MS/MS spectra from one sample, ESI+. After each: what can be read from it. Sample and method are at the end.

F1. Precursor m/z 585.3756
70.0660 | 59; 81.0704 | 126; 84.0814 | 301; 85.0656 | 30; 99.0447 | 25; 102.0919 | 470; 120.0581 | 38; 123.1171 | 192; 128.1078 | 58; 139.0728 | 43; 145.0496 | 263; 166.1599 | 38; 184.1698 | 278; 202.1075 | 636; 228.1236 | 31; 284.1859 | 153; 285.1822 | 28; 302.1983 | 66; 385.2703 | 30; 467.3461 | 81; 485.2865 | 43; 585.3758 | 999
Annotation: Best ion formula, uncertain: C30H53N2O9+. Estimated probability 0.69. tR 7.6 min.
Ranked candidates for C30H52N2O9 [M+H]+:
  10% CC1(C)CC(OC(=O)CCC(=O)OC2CC(C)(C)N(CCOC(=O)CCC(=O)O)C(C)(C)C2)CC(C)(C)N1CCO (in silico)
  90% none of these
Fragment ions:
  70.0660 C4H8N+
  81.0704 C6H9+
  84.0814 C5H10N+
  85.0656 C5H9O+
  102.0919 C5H12NO+
  123.1171 C9H15+
  128.1078 C7H14NO+
  145.0496 C6H9O4+
  166.1599 C11H20N+
  184.1698 C11H22NO+
  202.1075 C9H16NO4+
  228.1236 C11H18NO4+
  284.1859 C15H26NO4+
  285.1822 C14H25N2O4+
  385.2703 C20H37N2O5+
  485.2865 C24H41N2O8+
  585.3758 precursor

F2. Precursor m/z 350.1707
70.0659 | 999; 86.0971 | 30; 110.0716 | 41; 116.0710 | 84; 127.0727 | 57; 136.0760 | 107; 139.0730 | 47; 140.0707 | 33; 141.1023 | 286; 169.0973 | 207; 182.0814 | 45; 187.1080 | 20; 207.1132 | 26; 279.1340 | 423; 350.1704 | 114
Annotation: Likely Ala-Pro-Tyr, CC(N)C(=O)N1CCCC1C(=O)NC(Cc1ccc(O)cc1)C(=O)O or a close isomer (C17H23N3O5, [M+H]+). Estimated probability 0.74. tR 7.4 min.
Ranked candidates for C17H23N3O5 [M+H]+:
  74% Ala-Pro-Tyr, CC(N)C(=O)N1CCCC1C(=O)NC(Cc1ccc(O)cc1)C(=O)O
  26% none of these
Fragment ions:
  70.0659 C4H8N+
  110.0716 C5H8N3+
  116.0710 C5H10NO2+
  136.0760 C8H10NO+
  141.1023 C7H13N2O+
  169.0973 C8H13N2O2+
  182.0814 C9H12NO3+
  279.1340 C14H19N2O4+ loss of C3H5NO
  350.1704 precursor

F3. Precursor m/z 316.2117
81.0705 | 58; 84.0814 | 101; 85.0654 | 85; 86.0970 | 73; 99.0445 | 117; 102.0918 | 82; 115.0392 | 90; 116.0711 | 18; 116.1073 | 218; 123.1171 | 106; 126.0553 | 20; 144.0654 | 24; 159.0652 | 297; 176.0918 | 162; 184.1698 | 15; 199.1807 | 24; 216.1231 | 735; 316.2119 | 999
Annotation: [M+H]+ of C16H29NO5; best candidate, uncertain: COC(=O)CCC(=O)OCCN1C(C)(C)CC(O)CC1(C)C. Estimated probability 0.67. tR 7.5 min.
Ranked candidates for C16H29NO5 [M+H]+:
  67% COC(=O)CCC(=O)OCCN1C(C)(C)CC(O)CC1(C)C
  7% C=C(CC(=O)OC)OOCCN1C(C)(C)CC(O)CC1(C)C
  3% COC(=O)CCC(=O)OCCN1C(C)(C)CCC(O)C1(C)C
  23% none of these
Fragment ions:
  81.0705 C6H9+
  84.0814 C5H10N+
  85.0654 C5H9O+
  86.0970 C5H12N+
  99.0445 C5H7O2+
  102.0918 C5H12NO+
  115.0392 C5H7O3+
  116.1073 C6H14NO+
  123.1171 C9H15+
  159.0652 C7H11O4+
  176.0918 C7H14NO4+
  216.1231 C10H18NO4+
  316.2119 precursor

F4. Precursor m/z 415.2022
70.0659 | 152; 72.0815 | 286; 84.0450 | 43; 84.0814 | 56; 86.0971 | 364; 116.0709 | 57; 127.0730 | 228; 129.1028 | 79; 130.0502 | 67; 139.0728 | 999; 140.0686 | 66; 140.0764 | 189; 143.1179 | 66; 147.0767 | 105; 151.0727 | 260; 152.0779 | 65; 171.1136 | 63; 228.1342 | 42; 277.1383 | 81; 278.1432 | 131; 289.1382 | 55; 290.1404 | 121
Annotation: Low-mass fragments fit 171.1136 C8H15N2O2+, 147.0767 C5H11N2O3+, 143.1179 C7H15N2O+, 130.0502 C5H8NO3+, 129.1028 C6H13N2O+, 116.0709 C5H10NO2+, 86.0971 C5H12N+, 84.0814 C5H10N+. tR 7.5 min.

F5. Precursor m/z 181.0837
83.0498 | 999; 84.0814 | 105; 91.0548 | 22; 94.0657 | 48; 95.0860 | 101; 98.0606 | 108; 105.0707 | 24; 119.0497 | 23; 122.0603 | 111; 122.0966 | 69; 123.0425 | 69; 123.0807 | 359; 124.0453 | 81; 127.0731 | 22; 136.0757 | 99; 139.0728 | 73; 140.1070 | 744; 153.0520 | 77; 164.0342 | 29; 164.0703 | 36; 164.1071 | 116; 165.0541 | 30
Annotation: Low-mass fragments fit 136.0757 C8H10NO+, 122.0603 C7H8NO+, 95.0860 C7H11+, 83.0498 C5H7O+. tR 7.6 min.

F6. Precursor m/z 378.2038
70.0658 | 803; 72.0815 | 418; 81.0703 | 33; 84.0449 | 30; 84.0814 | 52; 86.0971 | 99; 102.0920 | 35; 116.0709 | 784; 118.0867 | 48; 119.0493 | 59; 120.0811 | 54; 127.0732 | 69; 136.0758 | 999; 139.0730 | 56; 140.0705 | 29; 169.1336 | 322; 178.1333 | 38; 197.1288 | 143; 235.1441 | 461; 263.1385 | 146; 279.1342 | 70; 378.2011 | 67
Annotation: Tentatively Tyr-Val-Pro, CC(C)C(NC(=O)C(N)Cc1ccc(O)cc1)C(=O)N1CCCC1C(=O)O or a related isomer (C19H27N3O5, [M+H]+). Likely class: Carboxylic acids and derivatives. Estimated probability 0.52. tR 7.6 min.
Ranked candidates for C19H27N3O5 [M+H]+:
  27% Val-Tyr-Pro, CC(C)C(N)C(=O)NC(Cc1ccc(O)cc1)C(=O)N1CCCC1C(=O)O
  20% Tyr-Val-Pro, CC(C)C(NC(=O)C(N)Cc1ccc(O)cc1)C(=O)N1CCCC1C(=O)O
  53% none of these
Fragment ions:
  70.0658 C4H8N+
  72.0815 C4H10N+
  84.0814 C5H10N+
  86.0971 C5H12N+
  116.0709 C5H10NO2+
  118.0867 C5H12NO2+
  119.0493 C8H7O+
  120.0811 C8H10N+
  136.0758 C8H10NO+
  169.1336 C9H17N2O+
  197.1288 C10H17N2O2+
  235.1441 C13H19N2O2+
  279.1342 C14H19N2O4+ loss of C5H9NO
  378.2011 precursor

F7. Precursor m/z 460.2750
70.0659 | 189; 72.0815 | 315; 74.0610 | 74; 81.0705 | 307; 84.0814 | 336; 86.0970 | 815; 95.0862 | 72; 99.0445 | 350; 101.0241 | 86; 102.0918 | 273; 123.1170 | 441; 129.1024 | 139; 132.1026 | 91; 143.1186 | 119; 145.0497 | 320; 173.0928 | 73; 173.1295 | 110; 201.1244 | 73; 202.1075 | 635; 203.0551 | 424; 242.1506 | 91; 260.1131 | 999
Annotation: Best ion formula, uncertain: C20H38N5O7+. A better scan would help confirm this. Estimated probability 0.81. tR 7.8 min.
Fragment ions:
  70.0659 C4H8N+
  72.0815 C4H10N+
  74.0610 C3H8NO+
  81.0705 C6H9+
  84.0814 C5H10N+
  86.0970 C5H12N+
  95.0862 C7H11+
  99.0445 C5H7O2+
  101.0241 C4H5O3+
  102.0918 C5H12NO+
  123.1170 C9H15+
  129.1024 C6H13N2O+
  132.1026 C6H14NO2+
  143.1186 C7H15N2O+
  145.0497 C6H9O4+
  173.0928 C7H13N2O3+
  173.1295 C8H17N2O2+
  201.1244 C9H17N2O3+
  202.1075 C9H16NO4+
  203.0551 C8H11O6+
  242.1506 C11H20N3O3+
  260.1131 C11H18NO6+

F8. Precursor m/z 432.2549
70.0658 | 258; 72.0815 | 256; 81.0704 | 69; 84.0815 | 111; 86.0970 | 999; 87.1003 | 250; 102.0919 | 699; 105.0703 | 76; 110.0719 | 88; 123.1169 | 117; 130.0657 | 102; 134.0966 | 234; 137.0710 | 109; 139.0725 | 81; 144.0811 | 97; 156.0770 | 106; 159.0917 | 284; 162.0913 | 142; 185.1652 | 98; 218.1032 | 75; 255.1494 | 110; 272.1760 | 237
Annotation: Low-mass fragments fit 162.0913 C10H12NO+, 159.0917 C10H11N2+, 156.0770 C6H10N3O2+, 144.0811 C10H10N+, 137.0710 C7H9N2O+, 134.0966 C9H12N+, 130.0657 C9H8N+, 123.1169 C9H15+, 110.0719 C5H8N3+, 105.0703 C8H9+, 102.0919 C5H12NO+, 86.0970 C5H12N+, 84.0815 C5H10N+, 81.0704 C6H9+. tR 7.8 min.

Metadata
Study organism: Streptomyces
Mass spectrometer: Q Exactive
This injection: extract: methanol
Project: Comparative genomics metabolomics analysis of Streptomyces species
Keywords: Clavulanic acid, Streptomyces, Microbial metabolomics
